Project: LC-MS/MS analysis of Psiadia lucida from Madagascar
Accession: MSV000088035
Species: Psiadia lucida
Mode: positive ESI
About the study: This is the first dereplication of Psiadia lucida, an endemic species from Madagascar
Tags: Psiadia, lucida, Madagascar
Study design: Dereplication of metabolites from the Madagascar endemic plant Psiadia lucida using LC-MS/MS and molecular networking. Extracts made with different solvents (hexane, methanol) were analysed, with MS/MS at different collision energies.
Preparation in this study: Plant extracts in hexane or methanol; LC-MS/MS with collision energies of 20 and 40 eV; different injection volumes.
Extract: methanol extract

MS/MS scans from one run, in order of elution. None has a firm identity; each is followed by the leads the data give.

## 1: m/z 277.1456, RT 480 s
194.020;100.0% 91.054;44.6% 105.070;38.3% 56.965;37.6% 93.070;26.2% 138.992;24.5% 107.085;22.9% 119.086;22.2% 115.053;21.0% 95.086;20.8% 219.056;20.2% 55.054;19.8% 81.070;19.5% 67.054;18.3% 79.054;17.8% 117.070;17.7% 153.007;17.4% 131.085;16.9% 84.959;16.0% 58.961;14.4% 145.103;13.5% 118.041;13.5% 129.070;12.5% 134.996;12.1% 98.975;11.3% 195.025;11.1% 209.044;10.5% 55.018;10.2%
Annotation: Ion formula probably C14H22NaO4+. This spectrum alone may not be enough to confirm it. Confidence 0.55.
Assigned peaks: 55.018 = C3H3O+ | 55.054 = C4H7+ | 67.054 = C5H7+ | 79.054 = C6H7+ (C8H15NaO4 lost) | 81.070 = C6H9+ (C8H13NaO4 lost) | 91.054 = C7H7+ (C7H15NaO4 lost) | 93.070 = C7H9+ (C7H13NaO4 lost) | 95.086 = C7H11+ (C7H11NaO4 lost) | 105.070 = C8H9+ (C6H13NaO4 lost) | 107.085 = C8H11+ (C6H11NaO4 lost) | 115.053 = C9H7+ (C5H15NaO4 lost) | 117.070 = C9H9+ (C5H13NaO4 lost) | 118.041 = C8H6O+• | 119.086 = C9H11+ (C5H11NaO4 lost) | 129.070 = C10H9+ (C4H13NaO4 lost) | 131.085 = C10H11+ (C4H11NaO4 lost)

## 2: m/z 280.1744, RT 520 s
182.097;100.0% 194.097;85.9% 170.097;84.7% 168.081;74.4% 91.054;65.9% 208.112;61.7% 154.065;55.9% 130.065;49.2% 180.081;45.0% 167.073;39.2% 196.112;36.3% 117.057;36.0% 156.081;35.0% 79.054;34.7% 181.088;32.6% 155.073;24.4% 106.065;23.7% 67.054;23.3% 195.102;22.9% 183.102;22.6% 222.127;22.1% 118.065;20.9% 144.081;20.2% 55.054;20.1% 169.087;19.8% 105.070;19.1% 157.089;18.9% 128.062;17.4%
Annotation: Ion formula probably C19H22NO+. Confidence 0.61.
Assigned peaks: 55.054 = C4H7+ | 67.054 = C5H7+ | 79.054 = C6H7+ | 91.054 = C7H7+ (C12H15NO lost) | 105.070 = C8H9+ (C11H13NO lost) | 106.065 = C7H8N+ (C12H14O lost) | 117.057 = C8H7N+• | 118.065 = C8H8N+ (C11H14O lost) | 128.062 = C10H8+• | 130.065 = C9H8N+ (C10H14O lost) | 144.081 = C10H10N+ (C9H12O lost) | 154.065 = C11H8N+ (C8H14O lost) | 155.073 = C11H9N+• | 156.081 = C11H10N+ (C8H12O lost) | 157.089 = C11H11N+• | 167.073 = C12H9N+• | 168.081 = C12H10N+ (C7H12O lost) | 170.097 = C12H12N+ (C7H10O lost) | 180.081 = C13H10N+ (C6H12O lost) | 181.088 = C13H11N+• | 182.097 = C13H12N+ (C6H10O lost) | 194.097 = C14H12N+ (C5H10O lost) | 196.112 = C14H14N+ (C5H8O lost) | 208.112 = C15H14N+ (C4H8O lost) | 222.127 = C16H16N+ (C3H6O lost)

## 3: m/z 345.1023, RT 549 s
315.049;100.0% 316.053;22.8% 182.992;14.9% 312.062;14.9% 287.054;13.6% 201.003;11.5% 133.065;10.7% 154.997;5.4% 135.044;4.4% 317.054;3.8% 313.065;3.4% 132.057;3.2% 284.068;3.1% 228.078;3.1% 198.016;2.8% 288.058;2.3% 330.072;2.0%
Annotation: Likely Nevadensin, COc1ccc(-c2cc(=O)c3c(O)c(OC)c(O)c(OC)c3o2)cc1 (C18H16O7, [M+H]+). Class: Flavonoids. Confidence 0.78.
Assigned peaks: 133.065 = C9H9O+ | 135.044 = C8H7O2+ | 201.003 = C7H5O7+ (C11H12 lost) | 287.054 = C15H11O6+ (C3H6O lost) | 312.062 = C17H12O6+• | 315.049 = C16H11O7+ (C2H6 lost)
Possible structures for C18H16O7 [M+H]+ (probability): Nevadensin, COc1ccc(-c2cc(=O)c3c(O)c(OC)c(O)c(OC)c3o2)cc1: 0.78 | something else: 0.22

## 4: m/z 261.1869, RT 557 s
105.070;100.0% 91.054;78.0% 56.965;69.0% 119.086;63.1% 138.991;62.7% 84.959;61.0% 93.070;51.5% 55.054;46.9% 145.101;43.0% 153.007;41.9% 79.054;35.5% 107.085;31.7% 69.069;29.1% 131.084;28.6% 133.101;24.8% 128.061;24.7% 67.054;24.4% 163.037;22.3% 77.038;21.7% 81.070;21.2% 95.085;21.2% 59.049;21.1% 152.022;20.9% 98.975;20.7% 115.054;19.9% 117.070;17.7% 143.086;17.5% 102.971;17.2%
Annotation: Ion formula probably C17H25O2+. Confidence 0.56.
Assigned peaks: 55.054 = C4H7+ | 59.049 = C3H7O+ | 67.054 = C5H7+ (C12H18O2 lost) | 69.069 = C5H9+ (C12H16O2 lost) | 77.038 = C6H5+ (C11H20O2 lost) | 79.054 = C6H7+ (C11H18O2 lost) | 81.070 = C6H9+ (C11H16O2 lost) | 91.054 = C7H7+ (C10H18O2 lost) | 93.070 = C7H9+ (C10H16O2 lost) | 95.085 = C7H11+ (C10H14O2 lost) | 105.070 = C8H9+ (C9H16O2 lost) | 107.085 = C8H11+ (C9H14O2 lost) | 115.054 = C9H7+ (C8H18O2 lost) | 117.070 = C9H9+ (C8H16O2 lost) | 119.086 = C9H11+ (C8H14O2 lost) | 133.101 = C10H13+ (C7H12O2 lost) | 143.086 = C11H11+ (C6H14O2 lost) | 145.101 = C11H13+ (C6H12O2 lost)

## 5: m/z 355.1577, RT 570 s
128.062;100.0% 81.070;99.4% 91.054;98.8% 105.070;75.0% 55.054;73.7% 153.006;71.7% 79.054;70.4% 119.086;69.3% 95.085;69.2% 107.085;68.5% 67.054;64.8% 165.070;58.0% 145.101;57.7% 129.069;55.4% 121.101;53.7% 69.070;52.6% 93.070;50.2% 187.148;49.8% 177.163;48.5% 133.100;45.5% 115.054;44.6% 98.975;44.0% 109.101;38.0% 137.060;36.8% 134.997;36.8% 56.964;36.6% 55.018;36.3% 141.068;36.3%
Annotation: Ion formula probably C18H27O5S+. Confidence 0.54.
Assigned peaks: 55.018 = C3H3O+ | 55.054 = C4H7+ | 67.054 = C5H7+ | 69.070 = C5H9+ | 79.054 = C6H7+ | 81.070 = C6H9+ | 91.054 = C7H7+ | 93.070 = C7H9+ | 95.085 = C7H11+ | 98.975 = H3O4S+ | 105.070 = C8H9+ | 107.085 = C8H11+ | 109.101 = C8H13+ | 115.054 = C9H7+ | 119.086 = C9H11+ | 121.101 = C9H13+ | 128.062 = C10H8+• | 129.069 = C10H9+ | 133.100 = C10H13+ | 137.060 = C8H9O2+ | 145.101 = C11H13+ | 165.070 = C13H9+ (C5H18O5S lost) | 177.163 = C13H21+ (C5H6O5S lost) | 187.148 = C14H19+ (C4H8O5S lost)

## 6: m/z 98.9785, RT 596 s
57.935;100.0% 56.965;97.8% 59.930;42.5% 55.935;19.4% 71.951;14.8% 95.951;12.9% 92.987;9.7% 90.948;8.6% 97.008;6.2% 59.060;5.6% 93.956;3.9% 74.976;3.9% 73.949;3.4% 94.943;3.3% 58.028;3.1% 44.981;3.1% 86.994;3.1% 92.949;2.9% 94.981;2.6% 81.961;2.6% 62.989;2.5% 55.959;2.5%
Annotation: Likely inorganic or metal-containing ion. Confidence 0.80.

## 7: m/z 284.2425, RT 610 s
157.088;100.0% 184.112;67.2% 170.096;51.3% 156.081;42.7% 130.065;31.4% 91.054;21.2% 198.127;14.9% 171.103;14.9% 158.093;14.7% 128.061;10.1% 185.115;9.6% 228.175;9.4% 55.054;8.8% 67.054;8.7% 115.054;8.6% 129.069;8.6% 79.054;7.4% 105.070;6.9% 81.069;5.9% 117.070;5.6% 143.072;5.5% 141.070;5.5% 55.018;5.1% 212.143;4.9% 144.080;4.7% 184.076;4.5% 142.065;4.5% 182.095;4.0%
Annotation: Ion formula probably C20H30N+. A better scan would help confirm this. Confidence 0.53.
Assigned peaks: 55.054 = C4H7+ | 67.054 = C5H7+ | 79.054 = C6H7+ | 81.069 = C6H9+ | 91.054 = C7H7+ (C13H23N lost) | 105.070 = C8H9+ (C12H21N lost) | 115.054 = C9H7+ (C11H23N lost) | 117.070 = C9H9+ (C11H21N lost) | 128.061 = C10H8+• | 129.069 = C10H9+ (C10H21N lost) | 130.065 = C9H8N+ (C11H22 lost) | 141.070 = C11H9+ (C9H21N lost) | 142.065 = C10H8N+ (C10H22 lost) | 144.080 = C10H10N+ (C10H20 lost) | 156.081 = C11H10N+ (C9H20 lost) | 157.088 = C11H11N+• | 170.096 = C12H12N+ (C8H18 lost) | 184.112 = C13H14N+ (C7H16 lost) | 198.127 = C14H16N+ (C6H14 lost) | 212.143 = C15H18N+ (C5H12 lost) | 228.175 = C16H22N+ (C4H8 lost)

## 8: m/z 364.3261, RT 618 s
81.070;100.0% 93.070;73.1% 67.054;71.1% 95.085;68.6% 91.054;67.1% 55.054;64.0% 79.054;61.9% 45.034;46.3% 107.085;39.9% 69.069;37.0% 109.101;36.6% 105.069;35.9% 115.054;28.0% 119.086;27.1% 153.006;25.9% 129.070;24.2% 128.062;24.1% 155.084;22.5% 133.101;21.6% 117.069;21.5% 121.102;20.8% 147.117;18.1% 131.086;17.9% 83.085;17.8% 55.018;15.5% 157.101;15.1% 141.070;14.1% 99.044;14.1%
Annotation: Likely formula C23H42NO2 ([M]+, ion C23H42NO2+). A better scan would help confirm this. Confidence 0.77.
Assigned peaks: 45.034 = C2H5O+ | 55.018 = C3H3O+ | 55.054 = C4H7+ | 67.054 = C5H7+ | 69.069 = C5H9+ | 79.054 = C6H7+ | 81.070 = C6H9+ | 83.085 = C6H11+ | 91.054 = C7H7+ | 93.070 = C7H9+ | 95.085 = C7H11+ | 99.044 = C5H7O2+ | 105.069 = C8H9+ | 107.085 = C8H11+ | 109.101 = C8H13+ | 115.054 = C9H7+ | 117.069 = C9H9+ | 119.086 = C9H11+ | 121.102 = C9H13+ | 128.062 = C10H8+• | 129.070 = C10H9+ | 131.086 = C10H11+ | 133.101 = C10H13+ | 141.070 = C11H9+ | 147.117 = C11H15+ | 157.101 = C12H13+

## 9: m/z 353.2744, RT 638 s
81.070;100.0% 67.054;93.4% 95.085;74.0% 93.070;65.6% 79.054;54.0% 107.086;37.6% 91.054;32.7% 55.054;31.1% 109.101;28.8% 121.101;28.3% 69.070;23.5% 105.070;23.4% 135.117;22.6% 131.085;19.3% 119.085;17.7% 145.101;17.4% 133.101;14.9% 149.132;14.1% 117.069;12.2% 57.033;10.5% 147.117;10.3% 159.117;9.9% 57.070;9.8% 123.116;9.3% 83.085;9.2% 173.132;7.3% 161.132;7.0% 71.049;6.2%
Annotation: Tentatively the lipid MG 18:3 (C21H36O4, [M+H]+). Confidence 0.56.
Assigned peaks: 55.054 = C4H7+ | 57.033 = C3H5O+ | 57.070 = C4H9+ | 67.054 = C5H7+ | 69.070 = C5H9+ | 71.049 = C4H7O+ | 79.054 = C6H7+ | 81.070 = C6H9+ | 83.085 = C6H11+ | 91.054 = C7H7+ | 93.070 = C7H9+ | 95.085 = C7H11+ | 105.070 = C8H9+ | 107.086 = C8H11+ | 109.101 = C8H13+ | 117.069 = C9H9+ | 119.085 = C9H11+ | 121.101 = C9H13+ | 123.116 = C9H15+ | 131.085 = C10H11+ | 133.101 = C10H13+ | 135.117 = C10H15+ | 145.101 = C11H13+ | 147.117 = C11H15+ | 149.132 = C11H17+ | 159.117 = C12H15+ (C9H22O4 lost) | 161.132 = C12H17+ (C9H20O4 lost) | 173.132 = C13H17+ (C8H20O4 lost)

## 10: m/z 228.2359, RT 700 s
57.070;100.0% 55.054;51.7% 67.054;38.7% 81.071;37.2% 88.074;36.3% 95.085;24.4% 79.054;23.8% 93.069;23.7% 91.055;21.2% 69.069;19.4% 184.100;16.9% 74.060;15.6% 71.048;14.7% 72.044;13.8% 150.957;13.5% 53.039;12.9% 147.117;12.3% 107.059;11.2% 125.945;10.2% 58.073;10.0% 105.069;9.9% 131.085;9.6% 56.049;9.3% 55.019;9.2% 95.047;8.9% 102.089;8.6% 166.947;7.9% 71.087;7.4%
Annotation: Tentatively Tetradecanamide, CCCCCCCCCCCCCC(N)=O or a related isomer (C14H29NO, [M+H]+). Confidence 0.50.
Assigned peaks: 53.039 = C4H5+ (C10H25NO lost) | 55.019 = C3H3O+ (C11H27N lost) | 55.054 = C4H7+ (C10H23NO lost) | 56.049 = C3H6N+ (C11H24O lost) | 57.070 = C4H9+ (C10H21NO lost) | 67.054 = C5H7+ (C9H23NO lost) | 69.069 = C5H9+ (C9H21NO lost) | 71.048 = C4H7O+ (C10H23N lost) | 72.044 = C3H6NO+ (C11H24 lost) | 74.060 = C3H8NO+ (C11H22 lost) | 79.054 = C6H7+ (C8H23NO lost) | 81.071 = C6H9+ (C8H21NO lost) | 95.085 = C7H11+ (C7H19NO lost)
Possible structures for C14H29NO [M+H]+ (probability): Tetradecanamide, CCCCCCCCCCCCCC(N)=O: 0.44 | something else: 0.56

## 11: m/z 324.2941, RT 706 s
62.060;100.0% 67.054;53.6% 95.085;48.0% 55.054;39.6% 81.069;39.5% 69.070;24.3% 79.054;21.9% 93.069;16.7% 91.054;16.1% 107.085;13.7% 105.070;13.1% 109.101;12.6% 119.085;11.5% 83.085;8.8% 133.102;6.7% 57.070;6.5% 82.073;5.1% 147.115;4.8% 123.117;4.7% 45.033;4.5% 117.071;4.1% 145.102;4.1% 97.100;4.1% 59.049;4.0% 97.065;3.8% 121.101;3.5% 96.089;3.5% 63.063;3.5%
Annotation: Tentatively the lipid NAE 18:2 (C20H37NO2, [M+H]+). Confidence 0.89.
Assigned peaks: 45.033 = C2H5O+ | 55.054 = C4H7+ | 57.070 = C4H9+ | 62.060 = C2H8NO+ | 67.054 = C5H7+ | 69.070 = C5H9+ | 79.054 = C6H7+ | 81.069 = C6H9+ | 83.085 = C6H11+ | 91.054 = C7H7+ | 93.069 = C7H9+ | 95.085 = C7H11+ | 105.070 = C8H9+ | 107.085 = C8H11+ | 109.101 = C8H13+ | 117.071 = C9H9+ | 119.085 = C9H11+ | 123.117 = C9H15+ | 133.102 = C10H13+ (C10H25NO2 lost)

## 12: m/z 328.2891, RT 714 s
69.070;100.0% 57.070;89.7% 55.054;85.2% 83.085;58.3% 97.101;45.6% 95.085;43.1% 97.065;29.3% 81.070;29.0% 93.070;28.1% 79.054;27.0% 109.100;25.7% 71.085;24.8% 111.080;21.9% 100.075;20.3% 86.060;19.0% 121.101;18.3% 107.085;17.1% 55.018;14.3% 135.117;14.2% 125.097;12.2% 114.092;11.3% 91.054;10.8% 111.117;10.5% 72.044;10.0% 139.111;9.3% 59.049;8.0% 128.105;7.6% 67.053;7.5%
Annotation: Ion formula probably C19H38NO3+. A better scan would help confirm this. Confidence 0.87.
Assigned peaks: 55.018 = C3H3O+ | 55.054 = C4H7+ | 57.070 = C4H9+ | 59.049 = C3H7O+ | 69.070 = C5H9+ | 71.085 = C5H11+ | 72.044 = C3H6NO+ | 79.054 = C6H7+ | 81.070 = C6H9+ | 83.085 = C6H11+ | 86.060 = C4H8NO+ | 91.054 = C7H7+ | 93.070 = C7H9+ | 95.085 = C7H11+ | 97.065 = C6H9O+ | 97.101 = C7H13+ | 100.075 = C5H10NO+ | 107.085 = C8H11+ | 109.100 = C8H13+ | 111.080 = C7H11O+ | 111.117 = C8H15+ | 114.092 = C6H12NO+ | 121.101 = C9H13+ | 125.097 = C8H13O+ | 135.117 = C10H15+ (C9H23NO3 lost)

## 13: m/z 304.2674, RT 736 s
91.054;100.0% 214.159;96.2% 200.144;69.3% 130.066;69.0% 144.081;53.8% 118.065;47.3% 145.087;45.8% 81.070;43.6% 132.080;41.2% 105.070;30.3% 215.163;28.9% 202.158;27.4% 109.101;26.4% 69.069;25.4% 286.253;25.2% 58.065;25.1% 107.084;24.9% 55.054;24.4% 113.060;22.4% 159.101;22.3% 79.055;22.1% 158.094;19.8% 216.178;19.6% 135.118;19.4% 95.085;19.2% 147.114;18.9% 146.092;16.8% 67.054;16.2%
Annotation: Ion formula probably C20H34NO+. Confidence 0.54.
Assigned peaks: 55.054 = C4H7+ | 58.065 = C3H8N+ | 67.054 = C5H7+ | 69.069 = C5H9+ | 79.055 = C6H7+ | 81.070 = C6H9+ | 91.054 = C7H7+ | 95.085 = C7H11+ | 105.070 = C8H9+ (C12H25NO lost) | 109.101 = C8H13+ (C12H21NO lost) | 118.065 = C8H8N+ (C12H26O lost) | 130.066 = C9H8N+ (C11H26O lost) | 132.080 = C9H10N+ (C11H24O lost) | 135.118 = C10H15+ (C10H19NO lost) | 144.081 = C10H10N+ (C10H24O lost) | 286.253 = C20H32N+ (H2O lost)

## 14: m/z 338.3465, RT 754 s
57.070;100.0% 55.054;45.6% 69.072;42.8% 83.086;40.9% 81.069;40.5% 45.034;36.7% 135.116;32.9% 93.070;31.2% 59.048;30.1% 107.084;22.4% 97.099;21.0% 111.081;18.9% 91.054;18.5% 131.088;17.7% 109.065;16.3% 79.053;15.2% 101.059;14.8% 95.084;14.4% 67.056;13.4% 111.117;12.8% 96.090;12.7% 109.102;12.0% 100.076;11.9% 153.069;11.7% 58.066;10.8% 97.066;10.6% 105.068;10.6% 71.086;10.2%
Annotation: Ion formula probably C22H44NO+. Another ion of the same compound would help confirm this. Confidence 0.57.
Assigned peaks: 45.034 = C2H5O+ | 55.054 = C4H7+ | 57.070 = C4H9+ | 58.066 = C3H8N+ | 71.086 = C5H11+ | 79.053 = C6H7+ | 81.069 = C6H9+ | 83.086 = C6H11+ | 91.054 = C7H7+ | 93.070 = C7H9+ | 100.076 = C5H10NO+ | 109.065 = C7H9O+ | 111.081 = C7H11O+ | 111.117 = C8H15+ | 135.116 = C10H15+

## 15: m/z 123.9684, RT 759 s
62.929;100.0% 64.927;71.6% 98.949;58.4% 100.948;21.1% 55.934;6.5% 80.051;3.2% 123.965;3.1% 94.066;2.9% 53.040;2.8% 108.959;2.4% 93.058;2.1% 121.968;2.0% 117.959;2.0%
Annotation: Likely inorganic or metal-containing ion. Confidence 0.80.

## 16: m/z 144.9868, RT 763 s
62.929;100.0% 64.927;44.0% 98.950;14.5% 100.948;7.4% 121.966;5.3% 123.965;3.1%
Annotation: Likely inorganic or metal-containing ion. Confidence 0.80.

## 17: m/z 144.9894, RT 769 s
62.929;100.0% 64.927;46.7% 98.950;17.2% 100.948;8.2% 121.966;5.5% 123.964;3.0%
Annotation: Likely inorganic or metal-containing ion. Confidence 0.80.

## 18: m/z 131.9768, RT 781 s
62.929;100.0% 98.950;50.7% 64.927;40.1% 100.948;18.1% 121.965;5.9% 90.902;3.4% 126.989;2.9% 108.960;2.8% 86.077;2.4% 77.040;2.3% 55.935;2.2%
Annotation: Likely inorganic or metal-containing ion. Confidence 0.80.

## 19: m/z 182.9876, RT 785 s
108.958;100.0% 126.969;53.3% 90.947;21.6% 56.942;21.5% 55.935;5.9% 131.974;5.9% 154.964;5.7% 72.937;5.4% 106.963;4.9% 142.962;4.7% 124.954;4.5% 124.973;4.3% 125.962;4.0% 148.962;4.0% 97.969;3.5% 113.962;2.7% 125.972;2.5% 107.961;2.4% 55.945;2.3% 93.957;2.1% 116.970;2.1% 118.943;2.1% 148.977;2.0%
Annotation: Likely inorganic or metal-containing ion. Confidence 0.80.
